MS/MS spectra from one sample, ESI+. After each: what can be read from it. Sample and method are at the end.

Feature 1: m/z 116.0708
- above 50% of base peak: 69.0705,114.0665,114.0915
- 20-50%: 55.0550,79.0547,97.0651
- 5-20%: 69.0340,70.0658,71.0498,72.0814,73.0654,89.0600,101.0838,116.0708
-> Precursor loses HCN to 89.0600, HNCO to 73.0654, CO2 to 72.0814, CH2O2 to 70.0658. The ion is C5H10NO2+. A better scan would help confirm this. Some main peaks are unassigned, so the spectrum may be mixed. Elutes at 0.2 min.

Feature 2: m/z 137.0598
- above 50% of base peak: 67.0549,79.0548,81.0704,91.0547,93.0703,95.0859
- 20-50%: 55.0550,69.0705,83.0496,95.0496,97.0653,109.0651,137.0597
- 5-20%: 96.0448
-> Precursor loses CO to 109.0651, C2H2O to 95.0496, CO2 to 93.0703, CH2O2 to 91.0547. Fragment formulas: 109.0651 C7H9O+, 93.0703 C7H9+, 91.0547 C7H7+, 81.0704 C6H9+, 79.0548 C6H7+, 67.0549 C5H7+. Likely formula C8H8O2 ([M+H]+, ion C8H9O2+). (p = 0.77). Elutes at 0.2 min.
Structure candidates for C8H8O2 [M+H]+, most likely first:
  Phenylacetic acid, O=C(O)Cc1ccccc1 10%
  4-Hydroxyphenylacetaldehyde, O=CCc1ccc(O)cc1 4%
  other 86%

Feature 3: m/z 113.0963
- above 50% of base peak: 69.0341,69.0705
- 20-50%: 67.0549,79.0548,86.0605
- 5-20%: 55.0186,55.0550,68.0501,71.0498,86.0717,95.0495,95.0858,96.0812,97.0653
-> Precursor loses C3H6 to 71.0498, C2H6O to 67.0549. Likely formula C7H12O ([M+H]+, ion C7H13O+). (p = 0.88). Elutes at 0.2 min.

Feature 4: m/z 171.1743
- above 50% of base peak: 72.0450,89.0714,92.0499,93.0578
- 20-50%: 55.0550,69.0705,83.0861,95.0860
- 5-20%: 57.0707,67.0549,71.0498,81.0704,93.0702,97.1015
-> Likely formula C11H22O ([M+H]+, ion C11H23O+). Elutes at 0.2 min.

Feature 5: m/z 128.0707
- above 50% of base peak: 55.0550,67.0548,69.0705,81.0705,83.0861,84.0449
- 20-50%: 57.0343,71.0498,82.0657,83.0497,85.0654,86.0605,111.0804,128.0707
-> Precursor loses C2H2O to 86.0605, HNCO to 85.0654, CH3NO to 83.0497, CH2O2 to 82.0657. Tentative composition C6H10NO2+. (p = 0.78). Elutes at 0.2 min.

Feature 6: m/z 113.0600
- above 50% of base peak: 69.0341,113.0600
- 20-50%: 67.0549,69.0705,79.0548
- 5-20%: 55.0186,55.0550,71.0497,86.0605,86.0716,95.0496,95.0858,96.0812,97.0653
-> Precursor loses H2O to 95.0496, C2H2O to 71.0497, CO2 to 69.0705, CH2O2 to 67.0549. Tentative composition C6H9O2+. (p = 0.89). Elutes at 0.2 min.

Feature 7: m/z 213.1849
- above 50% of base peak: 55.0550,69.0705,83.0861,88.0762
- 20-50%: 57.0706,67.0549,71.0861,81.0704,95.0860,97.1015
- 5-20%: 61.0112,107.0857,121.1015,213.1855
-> The ion is C13H25O2+. (p = 0.99). Elutes at 0.2 min.

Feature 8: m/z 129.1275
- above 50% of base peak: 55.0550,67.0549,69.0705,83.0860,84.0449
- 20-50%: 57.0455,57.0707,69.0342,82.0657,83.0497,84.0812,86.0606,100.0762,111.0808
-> Precursor loses C2H6O to 83.0860. Small ions: 84.0812 C5H10N+, 83.0860 C6H11+, 69.0705 C5H9+, 57.0455 C2H5N2+, 55.0550 C4H7+. Possible markers: 84.0812 (lysine or pipecolate immonium). Elutes at 0.2 min.

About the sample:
Sample origin: Mus musculus
Acquired on: Q Exactive
Study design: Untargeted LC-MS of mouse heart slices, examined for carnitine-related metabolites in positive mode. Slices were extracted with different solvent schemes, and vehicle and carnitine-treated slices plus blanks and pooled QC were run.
Sample: material: heart slices; latitude and longitude as deposited: 35.19 N, 97.44 W; method: C8 column, positive mode, Q Exactive; extract: methanol-water (1:1)
Data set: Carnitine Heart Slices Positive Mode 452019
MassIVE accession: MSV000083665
